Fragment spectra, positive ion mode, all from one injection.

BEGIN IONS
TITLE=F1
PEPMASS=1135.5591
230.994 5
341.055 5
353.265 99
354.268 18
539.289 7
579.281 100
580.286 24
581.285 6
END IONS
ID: Ion formula probably C50H96NaO22S2+. Some main peaks are unassigned, so the spectrum may be mixed. RT 5.4 min.

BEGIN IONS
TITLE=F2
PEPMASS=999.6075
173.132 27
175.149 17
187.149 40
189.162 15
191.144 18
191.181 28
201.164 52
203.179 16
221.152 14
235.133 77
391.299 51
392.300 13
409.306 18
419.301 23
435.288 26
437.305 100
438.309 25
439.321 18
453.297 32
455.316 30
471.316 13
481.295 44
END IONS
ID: Fragments with one fitting formula: 173.132 C13H17+. RT 5.4 min.

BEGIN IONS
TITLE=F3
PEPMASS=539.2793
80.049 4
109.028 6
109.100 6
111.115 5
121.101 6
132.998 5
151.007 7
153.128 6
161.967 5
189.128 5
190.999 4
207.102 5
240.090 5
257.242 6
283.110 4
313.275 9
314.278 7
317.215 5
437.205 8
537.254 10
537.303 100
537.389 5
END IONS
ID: Fragments with one fitting formula: 121.101 C9H13+, 109.028 C6H5O2+. RT 5.4 min.

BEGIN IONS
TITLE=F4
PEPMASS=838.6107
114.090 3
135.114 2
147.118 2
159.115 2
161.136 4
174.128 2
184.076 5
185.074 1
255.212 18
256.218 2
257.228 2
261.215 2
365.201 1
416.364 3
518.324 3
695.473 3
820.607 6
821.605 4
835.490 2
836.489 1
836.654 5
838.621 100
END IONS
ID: Mass differences fit H2O to 820.607. Fragments with one fitting formula: 159.115 C12H15+. RT 5.5 min.

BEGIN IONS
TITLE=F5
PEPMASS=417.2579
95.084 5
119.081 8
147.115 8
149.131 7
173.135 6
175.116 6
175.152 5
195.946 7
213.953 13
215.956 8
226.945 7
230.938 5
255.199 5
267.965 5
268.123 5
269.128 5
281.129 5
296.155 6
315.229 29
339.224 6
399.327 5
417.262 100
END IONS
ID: Fragments with one fitting formula: 149.131 C11H17+, 119.081 C4H11N2O2+. RT 5.6 min.

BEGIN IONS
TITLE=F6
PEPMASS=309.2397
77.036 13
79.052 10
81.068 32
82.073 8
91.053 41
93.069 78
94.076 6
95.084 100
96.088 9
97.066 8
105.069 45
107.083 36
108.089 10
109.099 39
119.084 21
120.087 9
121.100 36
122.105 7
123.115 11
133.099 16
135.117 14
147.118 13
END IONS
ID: Composition C19H33O3+; not identified further. A better scan would help confirm this. RT 5.6 min.

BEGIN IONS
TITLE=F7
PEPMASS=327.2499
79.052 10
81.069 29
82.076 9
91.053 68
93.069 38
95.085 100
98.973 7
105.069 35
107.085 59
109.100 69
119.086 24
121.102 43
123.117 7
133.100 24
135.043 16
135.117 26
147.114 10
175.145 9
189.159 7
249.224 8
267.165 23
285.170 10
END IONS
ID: Likely formula C19H34O4 ([M+H]+, ion C19H35O4+). Class: Fatty Acyls. Estimated probability 0.78. RT 5.6 min.
Peak formulas, by exact mass: 81.069 C6H9+; 91.053 C7H7+; 93.069 C7H9+; 95.085 C7H11+; 105.069 C8H9+; 107.085 C8H11+; 109.100 C8H13+; 119.086 C9H11+; 123.117 C9H15+; 133.100 C10H13+ loss of C9H22O4; 135.043 C8H7O2+ loss of C11H28O2; 135.117 C10H15+ loss of C9H20O4
Chance of each structure for C19H34O4 [M+H]+: Avocadyne Acetate, C#CCCCCCCCCCCCC(O)CC(O)COC(C)=O 30%; 1,2-dihydroxyheptadec-16-yn-4-yl acetate, C#CCCCCCCCCCCCC(CC(O)CO)OC(C)=O 5%; none of these 65%

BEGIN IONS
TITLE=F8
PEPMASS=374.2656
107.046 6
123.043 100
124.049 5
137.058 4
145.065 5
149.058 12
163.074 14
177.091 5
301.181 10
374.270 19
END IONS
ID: Ion formula probably C23H36NO3+. A better scan would help confirm this. Estimated probability 0.76. RT 5.6 min.
Peak formulas, by exact mass: 123.043 C7H7O2+; 145.065 C10H9O+; 163.074 C10H11O2+; 177.091 C11H13O2+ loss of C12H23NO; 374.270 C23H36NO3+ (precursor)

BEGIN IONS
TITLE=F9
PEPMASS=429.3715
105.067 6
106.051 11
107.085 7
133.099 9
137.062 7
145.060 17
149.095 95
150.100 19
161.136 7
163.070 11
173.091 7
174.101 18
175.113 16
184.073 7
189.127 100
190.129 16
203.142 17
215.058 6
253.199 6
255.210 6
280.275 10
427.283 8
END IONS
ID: Fragments with one fitting formula: 174.101 C10H12N3+, 145.060 C5H9N2O3+, 107.085 C8H11+. RT 5.7 min.

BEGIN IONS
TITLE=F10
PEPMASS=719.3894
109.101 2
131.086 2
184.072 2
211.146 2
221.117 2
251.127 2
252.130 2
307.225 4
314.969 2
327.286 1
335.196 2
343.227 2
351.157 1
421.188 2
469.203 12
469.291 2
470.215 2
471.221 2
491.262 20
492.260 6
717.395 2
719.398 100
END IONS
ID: Fragments with one fitting formula: 131.086 C10H11+, 109.101 C8H13+. RT 5.8 min.

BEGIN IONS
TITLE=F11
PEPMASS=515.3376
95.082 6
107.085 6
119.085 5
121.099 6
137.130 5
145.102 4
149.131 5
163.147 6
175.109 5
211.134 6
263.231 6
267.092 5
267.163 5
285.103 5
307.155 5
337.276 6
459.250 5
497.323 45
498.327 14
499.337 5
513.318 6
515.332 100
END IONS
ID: Fragments with one fitting formula: 119.085 C9H11+, 107.085 C8H11+. RT 5.8 min.

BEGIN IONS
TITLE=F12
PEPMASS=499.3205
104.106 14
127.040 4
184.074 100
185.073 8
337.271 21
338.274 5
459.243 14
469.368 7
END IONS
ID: Mass differences fit C6H10O5 to 337.271. Fragments with one fitting formula: 104.106 C5H14NO+. RT 5.9 min.

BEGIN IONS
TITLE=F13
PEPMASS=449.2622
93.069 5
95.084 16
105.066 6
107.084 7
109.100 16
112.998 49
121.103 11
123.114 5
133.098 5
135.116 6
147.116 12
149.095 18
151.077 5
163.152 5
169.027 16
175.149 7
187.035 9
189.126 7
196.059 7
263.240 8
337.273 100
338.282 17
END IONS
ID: Tentatively CCCCCC=CCC=CCCCCCCCC(=O)OCC(O)COP(=O)(O)OC or a related isomer (C22H41O7P, [M+H]+). Class: Glycerophospholipids. A better scan would help confirm this. Estimated probability 0.52. RT 5.9 min.
Peak formulas, by exact mass: 93.069 C7H9+; 107.084 C8H11+; 109.100 C8H13+; 135.116 C10H15+; 147.116 C11H15+; 149.095 C10H13O+; 187.035 C4H12O6P+; 189.126 C13H17O+; 337.273 C21H37O3+ loss of CH5O4P
Chance of each structure for C22H41O7P [M+H]+: CCCCCC=CCC=CCCCCCCCC(=O)OCC(O)COP(=O)(O)OC 40%; CCCCCC=CCC=CCCCCCCCC(=O)OC(CO)COP(=O)(O)OC (in silico) 4%; none of these 56%

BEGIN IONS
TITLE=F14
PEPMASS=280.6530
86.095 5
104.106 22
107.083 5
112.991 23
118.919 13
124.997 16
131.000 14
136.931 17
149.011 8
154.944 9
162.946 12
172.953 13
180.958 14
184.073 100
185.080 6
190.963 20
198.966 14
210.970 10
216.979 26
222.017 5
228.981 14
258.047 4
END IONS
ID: Reads as inorganic or metal-containing ion. A better scan would help confirm this. Estimated probability 0.78. RT 6.0 min.

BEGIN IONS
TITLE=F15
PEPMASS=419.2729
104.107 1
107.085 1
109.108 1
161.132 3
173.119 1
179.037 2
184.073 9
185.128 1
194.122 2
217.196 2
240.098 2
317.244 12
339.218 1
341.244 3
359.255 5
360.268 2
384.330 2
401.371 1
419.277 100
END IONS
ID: Mass differences fit C2H4O2 to 359.255. Fragments with one fitting formula: 161.132 C12H17+, 107.085 C8H11+, 104.107 C5H14NO+. RT 6.0 min.

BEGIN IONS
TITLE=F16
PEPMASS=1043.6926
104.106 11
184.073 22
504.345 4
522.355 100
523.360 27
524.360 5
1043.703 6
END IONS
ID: Composition C52H105N2O14P2+; not identified further. Some main peaks are unassigned, so the spectrum may be mixed. RT 6.0 min.

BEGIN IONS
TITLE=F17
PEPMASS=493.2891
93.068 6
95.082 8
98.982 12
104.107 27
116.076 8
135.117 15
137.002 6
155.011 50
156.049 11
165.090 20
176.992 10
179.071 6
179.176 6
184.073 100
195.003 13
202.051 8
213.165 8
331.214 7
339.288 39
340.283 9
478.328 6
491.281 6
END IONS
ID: Fragments with one fitting formula: 135.117 C10H15+, 104.107 C5H14NO+. RT 6.1 min.

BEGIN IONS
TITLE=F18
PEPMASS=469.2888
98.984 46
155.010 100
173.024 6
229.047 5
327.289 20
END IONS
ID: Likely formula C22H45O8P ([M+H]+, ion C22H46O8P+). Class: Glycerophospholipids. Estimated probability 0.85. RT 6.1 min.
Peak formulas, by exact mass: 98.984 H4O4P+; 155.010 C3H8O5P+; 229.047 C6H14O7P+; 327.289 C20H39O3+ loss of C2H7O5P

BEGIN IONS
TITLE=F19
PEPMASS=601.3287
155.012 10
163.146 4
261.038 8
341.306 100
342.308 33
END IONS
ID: Composition C27H54O12P+; not identified further. A better scan would help confirm this. RT 6.3 min.

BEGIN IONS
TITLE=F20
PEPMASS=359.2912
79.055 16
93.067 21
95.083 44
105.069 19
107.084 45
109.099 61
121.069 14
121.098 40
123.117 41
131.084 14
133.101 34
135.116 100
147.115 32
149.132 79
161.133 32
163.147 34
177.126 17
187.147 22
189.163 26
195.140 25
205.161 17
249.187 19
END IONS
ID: [M+H-H2O]+ of C24H40O3; probably Lithocholic acid, CC(CCC(=O)O)C1CCC2C3CCC4CC(O)CCC4(C)C3CCC12C or a near isomer. RT 6.3 min.

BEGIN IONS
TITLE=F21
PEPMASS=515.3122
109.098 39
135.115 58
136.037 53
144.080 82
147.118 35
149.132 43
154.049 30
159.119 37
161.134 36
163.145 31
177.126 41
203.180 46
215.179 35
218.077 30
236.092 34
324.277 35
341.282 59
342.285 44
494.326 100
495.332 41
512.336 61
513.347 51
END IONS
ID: Fragments with one fitting formula: 149.132 C11H17+, 144.080 C10H10N+. RT 6.4 min.

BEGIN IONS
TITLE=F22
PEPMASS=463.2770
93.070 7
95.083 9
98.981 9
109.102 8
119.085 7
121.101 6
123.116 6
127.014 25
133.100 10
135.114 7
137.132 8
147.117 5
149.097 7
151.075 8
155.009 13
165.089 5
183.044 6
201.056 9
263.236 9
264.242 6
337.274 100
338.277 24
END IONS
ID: Tentatively CCCCCC=CCC=CCCCCCCCC(=O)OCC(O)COP(=O)(O)OCC or a related isomer (C23H43O7P, [M+H]+). Class: Glycerophospholipids. Estimated probability 0.52. RT 6.4 min.
Peak formulas, by exact mass: 93.070 C7H9+; 119.085 C9H11+; 121.101 C9H13+; 123.116 C9H15+; 127.014 C2H8O4P+; 133.100 C10H13+; 137.132 C10H17+; 151.075 C9H11O2+; 155.009 C3H8O5P+; 263.236 C18H31O+; 337.274 C21H37O3+ loss of C2H7O4P
Chance of each structure for C23H43O7P [M+H]+: CCCCCC=CCC=CCCCCCCCC(=O)OCC(O)COP(=O)(O)OCC 23%; CCCCCC=CCC=CCCCCCCCC(=O)OC(CO)COP(=O)(O)OCC (in silico) 5%; none of these 72%

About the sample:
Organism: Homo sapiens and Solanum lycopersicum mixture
MS platform: maXis
Material: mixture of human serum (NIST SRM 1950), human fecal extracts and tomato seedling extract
Serum percent: 25
Extract: 70/30 methanol/water, SPE Oasis HLB
Title: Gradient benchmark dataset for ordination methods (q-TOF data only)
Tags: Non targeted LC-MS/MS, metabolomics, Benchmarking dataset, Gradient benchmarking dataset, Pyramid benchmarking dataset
